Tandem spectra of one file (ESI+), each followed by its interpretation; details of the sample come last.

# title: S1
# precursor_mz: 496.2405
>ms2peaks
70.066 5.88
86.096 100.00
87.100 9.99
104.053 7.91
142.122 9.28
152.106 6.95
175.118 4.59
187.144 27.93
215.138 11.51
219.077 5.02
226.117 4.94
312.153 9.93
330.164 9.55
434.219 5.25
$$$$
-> Small ions: 86.096 C5H12N+, 70.066 C4H8N+. Possible markers: 86.096 (leucine or isoleucine immonium). No confident formula. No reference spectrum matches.

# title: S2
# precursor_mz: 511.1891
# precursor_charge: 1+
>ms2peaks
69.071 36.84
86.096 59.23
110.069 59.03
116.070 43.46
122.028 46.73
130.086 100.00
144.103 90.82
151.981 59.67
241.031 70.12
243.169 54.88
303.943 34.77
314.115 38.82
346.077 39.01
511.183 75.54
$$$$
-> Small ions: 116.070 C5H10NO2+, 86.096 C5H12N+. Possible markers: 86.096 (leucine or isoleucine immonium). No confident formula. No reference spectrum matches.

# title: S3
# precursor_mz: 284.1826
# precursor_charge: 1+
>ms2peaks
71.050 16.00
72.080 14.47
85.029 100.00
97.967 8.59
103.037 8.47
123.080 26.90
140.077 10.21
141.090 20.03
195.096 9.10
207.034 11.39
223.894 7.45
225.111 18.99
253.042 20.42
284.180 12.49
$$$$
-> Precursor loses C3H9N to 225.111. Small ions: 72.080 C4H10N+, 71.050 C4H7O+. No confident formula. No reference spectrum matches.

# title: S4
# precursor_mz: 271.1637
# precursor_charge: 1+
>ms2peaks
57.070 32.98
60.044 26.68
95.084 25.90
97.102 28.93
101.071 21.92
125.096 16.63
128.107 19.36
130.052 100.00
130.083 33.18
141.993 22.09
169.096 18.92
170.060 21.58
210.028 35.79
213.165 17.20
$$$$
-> Small ions: 128.107 C7H14NO+, 125.096 C8H13O+, 101.071 C4H9N2O+, 97.102 C7H13+, 60.044 C2H6NO+, 57.070 C4H9+. No confident formula. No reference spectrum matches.

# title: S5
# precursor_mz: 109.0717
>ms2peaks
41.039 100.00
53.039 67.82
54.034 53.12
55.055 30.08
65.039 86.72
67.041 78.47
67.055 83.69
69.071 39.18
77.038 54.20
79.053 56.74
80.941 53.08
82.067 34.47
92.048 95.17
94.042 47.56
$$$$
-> No confident formula. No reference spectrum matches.

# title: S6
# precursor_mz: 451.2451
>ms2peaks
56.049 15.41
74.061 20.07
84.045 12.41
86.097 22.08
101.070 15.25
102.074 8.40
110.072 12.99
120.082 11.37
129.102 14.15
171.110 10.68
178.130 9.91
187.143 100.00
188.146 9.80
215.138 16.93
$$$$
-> Small ions: 129.102 C6H13N2O+, 101.070 C4H9N2O+, 86.097 C5H12N+, 84.045 C4H6NO+, 56.049 C3H6N+. Possible markers: 86.097 (leucine or isoleucine immonium). No confident formula. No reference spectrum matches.

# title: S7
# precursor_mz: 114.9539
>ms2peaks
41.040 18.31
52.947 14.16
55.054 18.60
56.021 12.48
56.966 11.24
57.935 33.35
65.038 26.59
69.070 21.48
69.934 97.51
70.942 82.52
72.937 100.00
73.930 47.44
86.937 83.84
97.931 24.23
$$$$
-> Reads as inorganic or metal-containing ion. Confidence 0.80.

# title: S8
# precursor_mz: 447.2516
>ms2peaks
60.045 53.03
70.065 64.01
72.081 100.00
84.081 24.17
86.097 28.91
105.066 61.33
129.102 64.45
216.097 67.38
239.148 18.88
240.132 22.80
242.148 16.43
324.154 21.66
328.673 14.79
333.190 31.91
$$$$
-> Small ions: 105.066 C3H9N2O2+, 86.097 C5H12N+, 84.081 C5H10N+, 72.081 C4H10N+, 70.065 C4H8N+, 60.045 C2H6NO+. Possible markers: 86.097 (leucine or isoleucine immonium), 84.081 (lysine or pipecolate immonium), 70.065 (proline immonium). No confident formula. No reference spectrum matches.

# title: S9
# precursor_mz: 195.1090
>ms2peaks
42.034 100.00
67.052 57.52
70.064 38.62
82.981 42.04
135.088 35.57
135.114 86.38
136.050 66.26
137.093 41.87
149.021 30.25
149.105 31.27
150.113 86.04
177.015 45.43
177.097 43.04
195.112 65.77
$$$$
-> Precursor loses CH2O2 to 149.105, C2H4O2 to 135.088. Small ions: 150.113 C6H16NO3+, 70.064 C4H8N+, 42.034 C2H4N+. Possible markers: 70.064 (proline immonium). No confident formula. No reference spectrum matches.

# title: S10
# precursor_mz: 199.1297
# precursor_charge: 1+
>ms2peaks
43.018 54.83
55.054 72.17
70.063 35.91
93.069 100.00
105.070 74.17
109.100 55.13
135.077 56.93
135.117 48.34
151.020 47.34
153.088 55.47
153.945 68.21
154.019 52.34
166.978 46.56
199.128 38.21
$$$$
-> Precursor loses C2H6O to 153.088. No confident formula. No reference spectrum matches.

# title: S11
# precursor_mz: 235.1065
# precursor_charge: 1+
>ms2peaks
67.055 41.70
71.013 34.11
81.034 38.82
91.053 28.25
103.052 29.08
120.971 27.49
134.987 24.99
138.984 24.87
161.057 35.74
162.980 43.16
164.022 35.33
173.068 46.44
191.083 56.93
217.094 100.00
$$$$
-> Best ion formula, uncertain: C12H15N2O3+.

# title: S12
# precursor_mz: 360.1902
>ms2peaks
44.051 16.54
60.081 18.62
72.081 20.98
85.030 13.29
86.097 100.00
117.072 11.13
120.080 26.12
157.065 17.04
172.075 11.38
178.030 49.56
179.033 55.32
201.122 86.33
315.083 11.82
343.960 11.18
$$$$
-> Small ions: 120.080 C8H10N+, 86.097 C5H12N+, 72.081 C4H10N+, 60.081 C3H10N+. Possible markers: 120.080 (phenylalanine immonium), 86.097 (leucine or isoleucine immonium). No confident formula. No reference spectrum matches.

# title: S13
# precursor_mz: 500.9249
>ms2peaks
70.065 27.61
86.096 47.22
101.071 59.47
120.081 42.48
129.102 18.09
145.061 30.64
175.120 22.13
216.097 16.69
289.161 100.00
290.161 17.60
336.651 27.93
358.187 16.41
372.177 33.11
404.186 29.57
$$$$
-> Small ions: 145.061 C5H9N2O3+, 120.081 C8H10N+, 101.071 C4H9N2O+, 86.096 C5H12N+, 70.065 C4H8N+. Possible markers: 120.081 (phenylalanine immonium), 86.096 (leucine or isoleucine immonium), 70.065 (proline immonium). No confident formula. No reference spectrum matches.

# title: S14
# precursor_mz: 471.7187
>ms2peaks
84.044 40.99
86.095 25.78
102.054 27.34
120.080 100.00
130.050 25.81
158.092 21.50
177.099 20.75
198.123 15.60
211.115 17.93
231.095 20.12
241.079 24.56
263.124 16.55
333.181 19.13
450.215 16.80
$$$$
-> Small ions: 158.092 C6H12N3O2+, 130.050 C5H8NO3+, 84.044 C4H6NO+. Possible markers: 84.044 (glutamate or glutamine fragment). No confident formula. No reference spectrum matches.

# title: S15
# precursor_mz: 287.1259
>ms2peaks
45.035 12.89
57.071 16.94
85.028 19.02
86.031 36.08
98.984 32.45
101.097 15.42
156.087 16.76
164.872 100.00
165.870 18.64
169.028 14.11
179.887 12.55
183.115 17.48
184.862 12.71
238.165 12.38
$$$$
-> Small ions: 85.028 C4H5O2+. No confident formula. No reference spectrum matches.

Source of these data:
Organism: Homo sapiens
Acquired on: 6545 Q-TOF LC/MS
Study: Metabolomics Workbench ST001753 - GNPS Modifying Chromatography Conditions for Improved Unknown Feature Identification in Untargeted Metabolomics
